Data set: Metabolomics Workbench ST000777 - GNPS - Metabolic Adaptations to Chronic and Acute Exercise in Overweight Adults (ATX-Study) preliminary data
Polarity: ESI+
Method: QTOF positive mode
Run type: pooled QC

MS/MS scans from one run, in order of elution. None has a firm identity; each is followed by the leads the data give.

MsmsSpectrum(spectrum_id="S1", precursor=620.4365, rt_s=61, data=[(133.086, 25, "C6H13O3+"), (165.089, 25), (221.143, 29, "C13H19NO2+•"), (233.189, 45), (277.215, 102), (491.297, 32), (603.213, 96), (603.411, 254, "C32H59O10+"), (603.438, 24), (620.437, 999, "C32H62NO10+ (precursor)")])
Interpretation: [M+NH4]+ of C32H58O10; best candidate, uncertain: Igepal CA, CC(C)(C)CC(C)(C)c1ccc(OCCOCCOCCOCCOCCOCCOCCOCCOCCO)cc1. This scan alone may not settle the call. Confidence 0.63.
Candidates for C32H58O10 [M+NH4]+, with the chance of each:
0.63 Igepal CA, CC(C)(C)CC(C)(C)c1ccc(OCCOCCOCCOCCOCCOCCOCCOCCOCCO)cc1
0.06 CCCCCCCCc1ccc(OCCOCCOCCOCCOCCOCCOCCOCCOCCO)cc1
0.31 none of these

MsmsSpectrum(spectrum_id="S2", precursor=564.3047, rt_s=63, data=[(104.105, 25), (383.962, 71), (505.119, 54), (505.215, 204), (505.236, 350, "C25H39NaO7P+"), (564.311, 999, "C28H48NNaO7P+ (precursor)")])
Interpretation: A weak lead: LPC 20:5, C28H48NO7P, [M+Na]+. Confidence 0.58.

MsmsSpectrum(spectrum_id="S3", precursor=576.4102, rt_s=64, data=[(89.060, 16, "C4H9O2+"), (104.111, 18), (121.068, 19), (133.087, 18, "C6H13O3+"), (184.074, 9), (277.216, 76, "C18H29O2+"), (280.171, 22, "C19H22NO+"), (403.220, 26, "C19H33NO8+•"), (447.245, 9), (447.265, 60), (516.308, 40), (518.324, 40), (559.384, 171, "C30H55O9+"), (576.416, 999, "C30H58NO9+ (precursor)")])
Interpretation: [M+NH4]+ of C30H54O9; best candidate, uncertain: Anapoe-X-114, CC(C)(C)CC(C)(C)c1ccc(OCCOCCOCCOCCOCCOCCOCCOCCO)cc1. Likely class: Benzene and substituted derivatives. Confidence 0.59.
Candidates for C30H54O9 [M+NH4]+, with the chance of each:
0.59 Anapoe-X-114, CC(C)(C)CC(C)(C)c1ccc(OCCOCCOCCOCCOCCOCCOCCOCCO)cc1
0.04 CCCCCCCCc1ccc(OCCOCCOCCOCCOCCOCCOCCOCCO)cc1
0.37 none of these

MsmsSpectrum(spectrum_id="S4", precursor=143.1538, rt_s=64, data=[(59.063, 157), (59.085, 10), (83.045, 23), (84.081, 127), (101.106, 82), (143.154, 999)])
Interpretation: C8H19N2+; most likely C8H18N2 as [M+H]+. No structure assigned.

MsmsSpectrum(spectrum_id="S5", precursor=366.2637, rt_s=67, data=[(88.113, 999, "C5H14N+"), (279.093, 110)])
Interpretation: Tentative composition C21H36NO4+. Confidence 0.85.
Candidates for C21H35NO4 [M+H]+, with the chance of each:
0.07 CCCCCCCCCCCCNC(Cc1ccc(O)c(O)c1)C(=O)O
0.93 none of these

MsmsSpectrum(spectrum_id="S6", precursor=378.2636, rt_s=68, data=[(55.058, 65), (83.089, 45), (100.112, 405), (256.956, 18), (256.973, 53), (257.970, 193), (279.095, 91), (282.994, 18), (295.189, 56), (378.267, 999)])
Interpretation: Tentative composition C22H36NO4+. This scan alone may not settle the call.

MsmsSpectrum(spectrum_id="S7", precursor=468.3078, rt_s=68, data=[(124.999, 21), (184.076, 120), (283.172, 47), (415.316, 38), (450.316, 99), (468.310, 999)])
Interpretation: Tentative composition C22H47NO7P+.

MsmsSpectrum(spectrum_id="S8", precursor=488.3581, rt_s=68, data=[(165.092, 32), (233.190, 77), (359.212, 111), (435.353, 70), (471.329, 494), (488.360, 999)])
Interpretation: Ion formula C26H50NO7+; adduct and structure open. This scan alone may not settle the call.

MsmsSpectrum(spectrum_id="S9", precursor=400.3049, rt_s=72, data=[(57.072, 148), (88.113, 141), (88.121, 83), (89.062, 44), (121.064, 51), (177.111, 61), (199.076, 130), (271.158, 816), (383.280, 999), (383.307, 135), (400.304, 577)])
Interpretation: Mass differences fit NH3 to 383.280. Fragments with one fitting formula: 88.113 C5H14N+.

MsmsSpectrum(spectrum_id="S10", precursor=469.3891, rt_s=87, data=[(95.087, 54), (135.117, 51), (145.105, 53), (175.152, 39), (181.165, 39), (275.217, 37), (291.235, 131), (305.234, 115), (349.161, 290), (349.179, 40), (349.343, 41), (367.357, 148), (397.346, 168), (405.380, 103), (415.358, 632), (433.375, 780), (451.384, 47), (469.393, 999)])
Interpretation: Mass differences fit 3 H2O to 415.358. Fragments with one fitting formula: 135.117 C10H15+, 95.087 C7H11+.

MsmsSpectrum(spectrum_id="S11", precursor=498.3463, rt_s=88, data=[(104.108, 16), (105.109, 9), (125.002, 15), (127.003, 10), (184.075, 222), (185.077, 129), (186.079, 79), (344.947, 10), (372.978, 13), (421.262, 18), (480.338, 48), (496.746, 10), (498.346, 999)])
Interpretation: Ion formula C24H51NO7P+; adduct and structure open. What was isolated is the M+2 isotope of that ion.

MsmsSpectrum(spectrum_id="S12", precursor=303.2331, rt_s=115, data=[(67.052, 153), (91.054, 54, "C7H7+"), (93.074, 18), (138.961, 110), (145.101, 45, "C11H13+"), (149.093, 114), (285.224, 295, "C20H29O+"), (303.235, 999, "C20H31O2+ (precursor)")])
Interpretation: C20H31O2+; most likely C20H30O2 as [M+H]+. No structure assigned. Confidence 0.74.
Candidates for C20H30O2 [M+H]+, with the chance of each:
0.29 Oxendolone, CCC1CC2C3CCC4=CC(=O)CCC4C3CCC2(C)C1O
0.09 Mibolerone, CC1CC2=CC(=O)CCC2C2CCC3(C)C(CCC3(C)O)C12
0.05 Metenolone, CC1=CC(=O)CC2CCC3C4CCC(O)C4(C)CCC3C12C
0.57 none of these

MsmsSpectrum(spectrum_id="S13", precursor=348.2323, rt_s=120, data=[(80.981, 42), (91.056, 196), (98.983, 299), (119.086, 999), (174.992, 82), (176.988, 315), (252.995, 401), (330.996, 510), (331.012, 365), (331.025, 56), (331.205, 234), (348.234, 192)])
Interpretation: Ion formula C24H30NO+; adduct and structure open. This scan alone may not settle the call.

MsmsSpectrum(spectrum_id="S14", precursor=426.3567, rt_s=120, data=[(55.058, 17), (83.096, 12), (85.032, 56), (100.114, 275, "C6H14N+"), (237.147, 12), (366.095, 58), (409.335, 252, "C25H45O4+"), (426.361, 999, "C25H48NO4+ (precursor)")])
Interpretation: Tentative composition C25H48NO4+. Confidence 0.86.

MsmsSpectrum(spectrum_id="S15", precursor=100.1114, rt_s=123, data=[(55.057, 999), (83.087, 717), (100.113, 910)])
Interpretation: Tentative composition C6H14N+. This scan alone may not settle the call.
